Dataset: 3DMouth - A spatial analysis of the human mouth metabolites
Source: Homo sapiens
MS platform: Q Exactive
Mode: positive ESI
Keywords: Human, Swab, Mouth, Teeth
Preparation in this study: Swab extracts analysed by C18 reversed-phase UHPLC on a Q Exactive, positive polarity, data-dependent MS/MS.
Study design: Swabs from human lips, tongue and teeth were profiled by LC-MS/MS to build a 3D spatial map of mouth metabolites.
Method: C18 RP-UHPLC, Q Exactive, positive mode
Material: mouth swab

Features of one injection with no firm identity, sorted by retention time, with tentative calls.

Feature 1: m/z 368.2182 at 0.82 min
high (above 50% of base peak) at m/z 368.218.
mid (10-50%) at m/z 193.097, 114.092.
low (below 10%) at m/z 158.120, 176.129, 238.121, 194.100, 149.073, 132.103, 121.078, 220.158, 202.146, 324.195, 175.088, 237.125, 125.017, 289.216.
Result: Tentative composition C18H30N3O5+.
Assigned peaks: m/z 114.092 C6H12NO+ | m/z 121.078 C7H9N2+ | m/z 132.103 C6H14NO2+ | m/z 149.073 C8H9N2O+ | m/z 158.120 C8H16NO2+ | m/z 175.088 C10H11N2O+ loss of C8H19NO4 | m/z 176.129 C8H18NO3+ loss of C10H12N2O2 | m/z 193.097 C10H13N2O2+ loss of C8H17NO3 | m/z 202.146 C10H20NO3+ loss of C8H10N2O2 | m/z 237.125 C12H17N2O3+ loss of C6H13NO2 | m/z 238.121 C11H16N3O3+ loss of C7H14O2 | m/z 324.195 C16H26N3O4+ loss of C2H4O | m/z 368.218 precursor

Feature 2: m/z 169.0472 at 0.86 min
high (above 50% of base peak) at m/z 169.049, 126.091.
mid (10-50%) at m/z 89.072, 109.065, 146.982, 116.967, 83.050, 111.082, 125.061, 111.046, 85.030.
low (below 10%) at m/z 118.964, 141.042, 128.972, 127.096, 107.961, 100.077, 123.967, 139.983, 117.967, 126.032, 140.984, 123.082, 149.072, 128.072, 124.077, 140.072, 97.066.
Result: Tentative composition C6H10NaO4+.

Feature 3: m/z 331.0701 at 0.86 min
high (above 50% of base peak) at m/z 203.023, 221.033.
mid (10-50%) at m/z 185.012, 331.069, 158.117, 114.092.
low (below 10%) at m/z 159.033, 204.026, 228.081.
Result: Precursor loses C6H10O4 to 185.012. Candidate ion formulas, none certain: C12H16N2O7P+, score 0.23; C13H16ClN2O6+, score 0.10. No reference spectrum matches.

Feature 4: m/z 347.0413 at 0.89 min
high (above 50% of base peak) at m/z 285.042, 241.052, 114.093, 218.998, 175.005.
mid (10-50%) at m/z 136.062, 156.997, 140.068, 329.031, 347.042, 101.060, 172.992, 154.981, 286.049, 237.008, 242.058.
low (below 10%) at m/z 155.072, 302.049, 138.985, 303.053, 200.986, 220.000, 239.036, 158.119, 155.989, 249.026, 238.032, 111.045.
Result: Likely iron adduct ion: FeC12H19O8+.

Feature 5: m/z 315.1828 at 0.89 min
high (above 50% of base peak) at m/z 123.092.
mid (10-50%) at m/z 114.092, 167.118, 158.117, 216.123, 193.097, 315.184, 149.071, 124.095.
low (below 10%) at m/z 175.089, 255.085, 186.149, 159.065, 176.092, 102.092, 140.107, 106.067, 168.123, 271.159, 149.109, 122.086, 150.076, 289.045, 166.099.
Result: Candidate ion formulas, none certain: C17H23N4O2+, score 0.15. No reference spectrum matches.

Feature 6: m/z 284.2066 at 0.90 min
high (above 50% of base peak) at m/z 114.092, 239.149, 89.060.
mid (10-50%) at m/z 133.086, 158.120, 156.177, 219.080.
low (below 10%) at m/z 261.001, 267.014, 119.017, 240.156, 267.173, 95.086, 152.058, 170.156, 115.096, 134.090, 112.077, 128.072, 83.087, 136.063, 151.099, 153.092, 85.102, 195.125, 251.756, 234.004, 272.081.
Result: Tentative composition C12H30NO6+. Class: Organooxygen compounds. This scan alone may not settle the call.
Assigned peaks: m/z 83.087 C6H11+ | m/z 89.060 C4H9O2+ loss of C8H21NO4 | m/z 95.086 C7H11+ loss of C5H19NO6 | m/z 133.086 C6H13O3+ loss of C6H17NO3 | m/z 153.092 C9H13O2+ loss of C3H17NO4 | m/z 156.177 C10H22N+ loss of C2H8O6 | m/z 170.156 C10H20NO+ loss of C2H10O5 | m/z 239.149 C10H23O6+ loss of C2H7N

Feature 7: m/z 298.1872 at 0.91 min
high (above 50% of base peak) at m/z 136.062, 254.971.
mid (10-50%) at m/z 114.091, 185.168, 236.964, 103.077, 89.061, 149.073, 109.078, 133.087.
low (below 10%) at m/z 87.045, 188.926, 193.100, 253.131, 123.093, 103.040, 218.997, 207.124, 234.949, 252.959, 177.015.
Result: Tentative composition C12H28NO7+. This scan alone may not settle the call.
Assigned peaks: m/z 87.045 C4H7O2+ | m/z 89.061 C4H9O2+ | m/z 103.040 C4H7O3+ loss of C8H21NO4 | m/z 103.077 C5H11O2+ loss of C7H17NO5 | m/z 133.087 C6H13O3+ loss of C6H15NO4 | m/z 207.124 C9H19O5+ loss of C3H9NO2 | m/z 253.131 C10H21O7+ loss of C2H7N

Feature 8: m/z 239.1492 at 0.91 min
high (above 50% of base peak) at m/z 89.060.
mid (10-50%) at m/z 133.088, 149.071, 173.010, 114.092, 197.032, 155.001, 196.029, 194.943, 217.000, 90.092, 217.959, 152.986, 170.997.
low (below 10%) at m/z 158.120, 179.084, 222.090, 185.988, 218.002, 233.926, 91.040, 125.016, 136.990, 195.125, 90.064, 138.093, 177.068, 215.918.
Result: Tentative composition C10H23O6+. Much of the strong signal is not assigned to this ion.

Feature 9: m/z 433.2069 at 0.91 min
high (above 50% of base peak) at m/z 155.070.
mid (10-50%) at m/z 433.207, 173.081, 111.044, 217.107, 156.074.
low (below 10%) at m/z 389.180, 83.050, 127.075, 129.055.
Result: [M+H]+ of C20H32O10; best candidate, uncertain: 1,4,7,14,17,20-hexaoxacyclohexacosane-8,13,21,26-tetrone, O=C1CCCCC(=O)OCCOCCOC(=O)CCCCC(=O)OCCOCCO1. Class: Carboxylic acids and derivatives.
Assigned peaks: m/z 83.050 C5H7O+ | m/z 111.044 C6H7O2+ | m/z 127.075 C7H11O2+ | m/z 129.055 C6H9O3+ | m/z 217.107 C10H17O5+ | m/z 389.180 C18H29O9+ loss of C2H4O | m/z 433.207 precursor
Chance of each structure for C20H32O10 [M+H]+: 1,4,7,14,17,20-hexaoxacyclohexacosane-8,13,21,26-tetrone, O=C1CCCCC(=O)OCCOCCOC(=O)CCCCC(=O)OCCOCCO1: 67% | something else: 33%

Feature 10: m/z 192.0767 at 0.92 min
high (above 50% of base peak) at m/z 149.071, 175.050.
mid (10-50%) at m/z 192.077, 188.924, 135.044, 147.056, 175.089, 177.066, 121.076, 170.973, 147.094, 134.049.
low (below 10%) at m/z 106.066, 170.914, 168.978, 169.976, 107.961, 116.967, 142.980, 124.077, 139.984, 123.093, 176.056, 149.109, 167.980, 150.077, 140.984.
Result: C9H10N3O2+; most likely C9H9N3O2 as [M+H]+. No structure assigned.
Assigned peaks: m/z 106.066 C7H8N+ loss of C2H2N2O2 | m/z 121.076 C7H9N2+ loss of C2HNO2 | m/z 124.077 C7H10NO+ loss of C2N2O | m/z 135.044 C8H7O2+ loss of CH3N3 | m/z 147.056 C8H7N2O+ loss of CH3NO | m/z 149.071 C8H9N2O+ loss of HNCO | m/z 175.050 C9H7N2O2+ loss of NH3 | m/z 192.077 precursor

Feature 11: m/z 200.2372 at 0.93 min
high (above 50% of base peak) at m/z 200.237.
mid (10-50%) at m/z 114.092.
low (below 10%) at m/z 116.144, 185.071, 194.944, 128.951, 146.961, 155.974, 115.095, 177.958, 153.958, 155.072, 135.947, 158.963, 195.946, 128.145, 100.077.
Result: Tentative composition C13H30N+.

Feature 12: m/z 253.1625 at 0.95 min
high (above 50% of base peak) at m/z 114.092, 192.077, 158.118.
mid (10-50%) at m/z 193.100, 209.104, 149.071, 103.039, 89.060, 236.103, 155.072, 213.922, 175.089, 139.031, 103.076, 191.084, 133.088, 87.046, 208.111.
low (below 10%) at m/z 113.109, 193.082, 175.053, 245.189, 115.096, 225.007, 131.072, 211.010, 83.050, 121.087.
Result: Tentative composition C11H25O6+. This scan alone may not settle the call. Much of the strong signal is not assigned to this ion.

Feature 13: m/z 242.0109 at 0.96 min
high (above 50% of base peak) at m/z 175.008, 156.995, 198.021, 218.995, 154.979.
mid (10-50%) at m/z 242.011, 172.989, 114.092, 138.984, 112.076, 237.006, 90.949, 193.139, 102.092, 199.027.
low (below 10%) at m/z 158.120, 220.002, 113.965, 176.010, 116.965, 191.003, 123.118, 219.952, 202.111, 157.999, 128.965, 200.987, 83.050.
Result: Likely iron adduct ion: FeC8H12NO4+.

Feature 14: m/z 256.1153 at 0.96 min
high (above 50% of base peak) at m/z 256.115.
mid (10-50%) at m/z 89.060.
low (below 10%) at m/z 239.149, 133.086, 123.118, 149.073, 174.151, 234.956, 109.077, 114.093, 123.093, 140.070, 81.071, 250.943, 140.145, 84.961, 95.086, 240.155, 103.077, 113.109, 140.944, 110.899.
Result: C10H19NNaO5+; most likely C10H19NO5 as [M+Na]+. No structure assigned. This scan alone may not settle the call.
Assigned peaks: m/z 81.071 C6H9+ loss of C4H10NNaO5 | m/z 89.060 C4H9O2+ loss of C6H10NNaO3 | m/z 95.086 C7H11+ loss of C3H8NNaO5 | m/z 103.077 C5H11O2+ loss of C5H8NNaO3 | m/z 114.093 C6H12NO+ loss of C4H7NaO4 | m/z 123.118 C9H15+ loss of CH4NNaO5 | m/z 133.086 C6H13O3+ loss of C4H6NNaO2 | m/z 256.115 precursor

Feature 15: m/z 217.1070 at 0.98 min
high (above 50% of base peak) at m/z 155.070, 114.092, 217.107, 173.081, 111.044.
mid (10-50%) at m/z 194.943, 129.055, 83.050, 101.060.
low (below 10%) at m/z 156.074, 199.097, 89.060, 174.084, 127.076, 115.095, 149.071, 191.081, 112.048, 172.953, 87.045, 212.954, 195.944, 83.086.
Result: Tentative composition C10H17O5+. Class: Carboxylic acids and derivatives.
Assigned peaks: m/z 83.050 C5H7O+ loss of C5H10O4 | m/z 89.060 C4H9O2+ loss of C6H8O3 | m/z 101.060 C5H9O2+ loss of C5H8O3 | m/z 111.044 C6H7O2+ loss of C4H10O3 | m/z 127.076 C7H11O2+ loss of C3H6O3 | m/z 129.055 C6H9O3+ loss of C4H8O2 | m/z 199.097 C10H15O4+ loss of H2O | m/z 217.107 precursor

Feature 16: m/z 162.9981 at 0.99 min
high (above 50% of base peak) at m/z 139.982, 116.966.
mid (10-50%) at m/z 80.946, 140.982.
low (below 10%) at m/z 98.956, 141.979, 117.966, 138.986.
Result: Likely inorganic or metal-containing ion.

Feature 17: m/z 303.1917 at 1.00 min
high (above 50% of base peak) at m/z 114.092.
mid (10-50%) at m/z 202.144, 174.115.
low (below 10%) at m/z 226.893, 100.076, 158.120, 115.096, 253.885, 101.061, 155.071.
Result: Candidate ion formulas, none certain: C14H27N2O5+, score 0.75. The first would be C14H26N2O5 as [M+H]+. Assuming C14H27N2O5+: fragment formulas: 202.144 C10H20NO3+, 114.092 C6H12NO+, 101.061 C5H9O2+, 100.076 C5H10NO+. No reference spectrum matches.

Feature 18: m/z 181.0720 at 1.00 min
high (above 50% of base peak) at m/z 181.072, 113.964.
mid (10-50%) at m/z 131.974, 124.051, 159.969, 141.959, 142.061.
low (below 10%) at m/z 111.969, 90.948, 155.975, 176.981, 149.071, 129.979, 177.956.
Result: Ion formula C7H9N4O2+; adduct and structure open. Much of the strong signal is not assigned to this ion.

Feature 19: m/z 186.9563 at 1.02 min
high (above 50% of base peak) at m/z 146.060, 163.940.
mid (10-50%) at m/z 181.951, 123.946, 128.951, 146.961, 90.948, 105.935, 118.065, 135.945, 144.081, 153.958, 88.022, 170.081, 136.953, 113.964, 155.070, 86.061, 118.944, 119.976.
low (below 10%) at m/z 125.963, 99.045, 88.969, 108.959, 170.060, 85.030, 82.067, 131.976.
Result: Likely inorganic or metal-containing ion.
